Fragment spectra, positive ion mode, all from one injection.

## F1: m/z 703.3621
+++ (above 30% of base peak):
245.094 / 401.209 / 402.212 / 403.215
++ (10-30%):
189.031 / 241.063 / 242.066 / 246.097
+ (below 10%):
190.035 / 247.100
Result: Tentative composition C35H59O10P2+. What was isolated is the M+2 isotope of that ion. (p = 0.61). Eluted at 516 s.

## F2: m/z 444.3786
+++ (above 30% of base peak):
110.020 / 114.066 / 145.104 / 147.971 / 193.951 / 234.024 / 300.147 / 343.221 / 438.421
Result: Tentative composition C24H50N3O4+. This scan alone may not settle the call. Eluted at 583 s.

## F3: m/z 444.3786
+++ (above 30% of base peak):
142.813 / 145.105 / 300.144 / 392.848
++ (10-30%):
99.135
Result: Tentative composition C24H50N3O4+. This scan alone may not settle the call. Eluted at 593 s.

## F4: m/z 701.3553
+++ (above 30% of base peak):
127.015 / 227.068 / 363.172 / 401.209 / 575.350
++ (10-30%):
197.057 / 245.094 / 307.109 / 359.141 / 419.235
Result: Tentative composition C35H59O10P2+. (p = 0.56). Eluted at 532 s.
Annotated peaks: 401.209: C20H34O6P+ | 245.094: C11H18O4P+ | 227.068: C7H16O6P+ | 197.057: C6H14O5P+ | 127.015: C2H8O4P+

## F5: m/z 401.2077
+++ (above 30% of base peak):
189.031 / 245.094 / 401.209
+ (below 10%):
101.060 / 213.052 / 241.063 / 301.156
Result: Candidate ion formulas, none certain: C22H29N2O5+ (score 0.48, explains 100%); C20H34O6P+ (score 0.25, explains 100%). Eluted at 520 s.

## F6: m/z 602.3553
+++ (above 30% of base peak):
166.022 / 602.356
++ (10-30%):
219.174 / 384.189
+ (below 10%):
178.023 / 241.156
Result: Likely Cn1c(=O)n(Cc2cc(C(C)(C)C)c(O)c(C(C)(C)C)c2)c(=O)n(Cc2cc(C(C)(C)C)c(O)c(C(C)(C)C)c2)c1=O (C34H49N3O5, [M+Na]+). Class: Benzene and substituted derivatives. (p = 0.77). Eluted at 557 s.
Annotated peaks: 602.356: C34H49N3NaO5+ (precursor) | 166.022: C4H5N3NaO3+
Structure candidates for C34H49N3O5 [M+Na]+, most likely first: Cn1c(=O)n(Cc2cc(C(C)(C)C)c(O)c(C(C)(C)C)c2)c(=O)n(Cc2cc(C(C)(C)C)c(O)c(C(C)(C)C)c2)c1=O: 77% | something else: 23%

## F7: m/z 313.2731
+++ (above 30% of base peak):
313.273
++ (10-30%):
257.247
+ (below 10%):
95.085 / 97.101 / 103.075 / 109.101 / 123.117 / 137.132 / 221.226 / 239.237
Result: Tentatively the lipid MG 16:0 (C19H38O4, [M+H-H2O]+). (p = 0.58). Eluted at 582 s.
Annotated peaks: 313.273: C19H37O3+ (precursor) | 257.247: C16H33O2+ loss of C3H4O | 239.237: C16H31O+ loss of C3H6O2 | 221.226: C16H29+ loss of C3H8O3 | 137.132: C10H17+ | 123.117: C9H15+ | 109.101: C8H13+ | 103.075: C5H11O2+ | 97.101: C7H13+ | 95.085: C7H11+

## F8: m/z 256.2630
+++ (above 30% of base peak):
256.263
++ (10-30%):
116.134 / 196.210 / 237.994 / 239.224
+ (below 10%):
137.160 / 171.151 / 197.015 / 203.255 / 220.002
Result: Tentative composition C16H34NO+. This scan alone may not settle the call. Eluted at 587 s.

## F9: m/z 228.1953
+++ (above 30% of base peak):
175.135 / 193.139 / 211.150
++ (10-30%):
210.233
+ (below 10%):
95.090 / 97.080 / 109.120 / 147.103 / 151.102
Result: Tentative composition C13H26NO2+. This scan alone may not settle the call. Some main peaks are unassigned, so the spectrum may be mixed. Eluted at 585 s.

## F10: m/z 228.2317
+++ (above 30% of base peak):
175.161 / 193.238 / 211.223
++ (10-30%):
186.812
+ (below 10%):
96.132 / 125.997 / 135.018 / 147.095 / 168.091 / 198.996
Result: Tentative composition C14H30NO+. This scan alone may not settle the call. Some main peaks are unassigned, so the spectrum may be mixed. Eluted at 547 s.

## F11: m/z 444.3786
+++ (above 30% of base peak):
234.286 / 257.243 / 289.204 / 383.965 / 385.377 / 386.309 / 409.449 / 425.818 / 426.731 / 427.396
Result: Tentative composition C24H50N3O4+. This scan alone may not settle the call. Eluted at 593 s.

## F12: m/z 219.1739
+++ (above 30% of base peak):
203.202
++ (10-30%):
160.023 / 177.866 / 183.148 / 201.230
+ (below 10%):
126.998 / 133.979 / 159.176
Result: Tentative composition C15H23O+. This scan alone may not settle the call. Some main peaks are unassigned, so the spectrum may be mixed. Eluted at 562 s.

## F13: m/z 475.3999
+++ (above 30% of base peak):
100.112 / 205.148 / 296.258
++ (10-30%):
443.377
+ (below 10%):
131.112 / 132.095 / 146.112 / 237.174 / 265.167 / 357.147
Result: Losses from the precursor: CH4O to 443.377. By mass alone: 100.112 C6H14N+. Eluted at 554 s.

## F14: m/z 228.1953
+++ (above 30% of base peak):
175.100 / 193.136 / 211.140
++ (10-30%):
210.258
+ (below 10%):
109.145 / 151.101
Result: Tentative composition C13H26NO2+. This scan alone may not settle the call. Some main peaks are unassigned, so the spectrum may be mixed. Eluted at 594 s.

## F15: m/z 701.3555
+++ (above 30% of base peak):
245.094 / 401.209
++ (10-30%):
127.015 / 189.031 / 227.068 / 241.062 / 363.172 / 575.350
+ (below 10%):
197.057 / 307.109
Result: Tentative composition C35H59O10P2+. (p = 0.56). Eluted at 541 s.
Annotated peaks: 401.209: C20H34O6P+ | 245.094: C11H18O4P+ | 241.062: C11H14O4P+ | 227.068: C7H16O6P+ | 189.031: C7H10O4P+ | 127.015: C2H8O4P+

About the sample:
Mass spectrometer: LTQ Velos ETD
Method: lipidomics LC-MS/MS positive mode
Run type: pooled QC
Project: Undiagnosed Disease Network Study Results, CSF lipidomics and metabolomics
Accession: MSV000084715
